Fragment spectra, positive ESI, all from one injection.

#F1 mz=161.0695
++++ [> 50 %] | 65.038 [C5H5+ (loss of C4H4N2O)]
+++ [20–50 %] | 58.064, 60.078, 66.032 [C4H4N+ (loss of C5H5NO)], 77.038 [C6H5+ (loss of C3H4N2O)], 80.047, 89.036, 92.049 [C6H6N+ (loss of C3H3NO)], 105.056, 117.058, 132.068, 133.075 [C8H9N2+ (loss of CO)], 145.071
++ [5–20 %] | 93.046
Result: Tentative composition C9H9N2O+. Retention 0.8 min.
Ranked candidates for C9H8N2O [M+H]+: 1H-1,4-benzodiazepin-3-ol, OC1=CNc2ccccc2C=N1, p=0.39 | 4-(Imidazol-1-yl)phenol, Oc1ccc(-n2ccnc2)cc1, p=0.04 | none of these, p=0.57

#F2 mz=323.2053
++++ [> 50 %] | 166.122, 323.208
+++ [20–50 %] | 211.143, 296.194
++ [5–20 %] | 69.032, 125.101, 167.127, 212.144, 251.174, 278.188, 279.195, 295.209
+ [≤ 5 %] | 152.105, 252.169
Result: Mass differences fit HCN to 296.194, CO to 295.209. Candidate ion formulas, none certain: C16H27N4O3+ 0.15. Retention 0.8 min.

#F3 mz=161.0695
++++ [> 50 %] | 93.032 [C6H5O+ (loss of C3H4N2)], 120.043 [C7H6NO+ (loss of C2H3N)]
+++ [20–50 %] | 67.029 [C3H3N2+ (loss of C6H6O)], 71.059, 94.041, 119.036, 121.052, 148.062
++ [5–20 %] | 65.014 [C3HN2+ (loss of C6H8O)], 66.020, 77.012 [C4HN2+ (loss of C5H8O)], 92.025, 108.044 [C6H6NO+ (loss of C3H3N)], 122.057
Result: Tentative composition C9H9N2O+. This scan alone may not settle the call. Retention 0.9 min.

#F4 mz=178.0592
++++ [> 50 %] | 81.044 [C4H5N2+ (loss of C4H3NO2)], 105.043 [C6H5N2+ (loss of C2H3NO2)], 136.050 [C6H6N3O+ (loss of C2H2O)]
+++ [20–50 %] | 51.021 [C4H3+ (loss of C4H5N3O2)], 54.032 [C3H4N+ (loss of C5H4N2O2)], 66.034 [C4H4N+ (loss of C4H4N2O2)], 78.035 [C5H4N+ (loss of C3H4N2O2)], 80.045, 93.043 [C5H5N2+ (loss of C3H3NO2)], 106.040 [C5H4N3+ (loss of C3H4O2)]
++ [5–20 %] | 81.067, 90.031, 93.052, 135.037
Result: Ion C8H8N3O2+, likely [M+H]+ of C8H7N3O2; structure open. This scan alone may not settle the call. Retention 0.8 min.

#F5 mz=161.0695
++++ [> 50 %] | 65.038 [C5H5+ (loss of C4H4N2O)], 66.034 [C4H4N+ (loss of C5H5NO)]
+++ [20–50 %] | 51.023 [C4H3+ (loss of C5H6N2O)], 77.038 [C6H5+ (loss of C3H4N2O)], 79.054 [C6H7+ (loss of C3H2N2O)], 90.033 [C6H4N+ (loss of C3H5NO)], 92.049 [C6H6N+ (loss of C3H3NO)], 131.062, 132.067
++ [5–20 %] | 63.023 [C5H3+ (loss of C4H6N2O)], 79.039, 81.053, 117.056, 133.075 [C8H9N2+ (loss of CO)]
Result: Tentative composition C9H9N2O+. Retention 0.8 min.

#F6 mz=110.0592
++++ [> 50 %] | 55.055 [C4H7+ (loss of C2HNO)], 55.934, 56.047, 65.039 [C5H5+ (loss of CH3NO)], 67.041, 81.034 [C5H5O+ (loss of CH3N)], 81.938, 82.063 [C5H8N+ (loss of CO)]
+++ [20–50 %] | 53.039 [C4H5+ (loss of C2H3NO)], 67.051, 70.061, 71.929, 83.050 [C5H7O+ (loss of HCN)], 85.037
Result: Tentative composition C6H8NO+. Retention 0.7 min.
Ranked candidates for C6H9NO2 [M+H-H2O]+: 2-Azabicyclo[2.1.1]hexane-1-carboxylic acid, O=C(O)C12CC(CN1)C2, p=0.10 | none of these, p=0.90

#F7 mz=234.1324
++++ [> 50 %] | 150.077 [C6H8N5+ (loss of C5H8O)]
++ [5–20 %] | 107.087 [C8H11+ (loss of C3H5N5O)], 136.056, 151.083, 173.081 [C9H9N4+ (loss of C2H7NO)], 216.125 [C11H14N5+ (loss of H2O)]
+ [≤ 5 %] | 55.014, 122.065, 125.059, 131.045, 164.075, 189.110, 207.088, 218.079
Result: Ion C11H16N5O+, likely [M+H]+ of C11H15N5O; structure open. This scan alone may not settle the call. Retention 0.7 min.
Ranked candidates for C11H15N5O [M+H]+: 2-methyl-4-[(9-methylpurin-6-yl)amino]but-2-en-1-ol, CC(=CCNc1ncnc2c1ncn2C)CO, p=0.29 | 2-methyl-4-[(7-methylpurin-6-yl)amino]but-2-en-1-ol, CC(=CCNc1ncnc2ncn(C)c12)CO, p=0.04 | CC(=CCNc1ncn(C)c2ncnc1-2)CO (in silico), p=0.04 | none of these, p=0.63

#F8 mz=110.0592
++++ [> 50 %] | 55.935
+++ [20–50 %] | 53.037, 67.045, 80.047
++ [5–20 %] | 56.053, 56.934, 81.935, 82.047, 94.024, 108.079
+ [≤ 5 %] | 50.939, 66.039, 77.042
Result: Ion formula C6H8NO+; adduct and structure open. Much of the strong signal is not assigned to this ion. Retention 0.7 min.

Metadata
Source: Antarctic bacteria
MS platform: Agilent QTOF
This injection: treatment: sodium nitroprusside (SNP); medium: R2YE
Dataset: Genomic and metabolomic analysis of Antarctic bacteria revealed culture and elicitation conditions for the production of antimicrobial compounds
Tags: Metabolome, Antarctic, Bacteria
Accession: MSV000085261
